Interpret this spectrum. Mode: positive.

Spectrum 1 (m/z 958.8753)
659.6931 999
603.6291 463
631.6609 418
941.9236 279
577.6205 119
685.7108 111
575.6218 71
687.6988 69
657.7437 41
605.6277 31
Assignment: Ion formula probably C61H116NO6+. (p = 0.64). Eluted at 72.5 min.

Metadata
Sample origin: Homo sapiens
Acquired on: LTQ Orbitrap Velos
Material: Calu-3 2B4 cells
Method: lipidomics, positive mode
Treatment: mock infection
Time: 12 hours
Title: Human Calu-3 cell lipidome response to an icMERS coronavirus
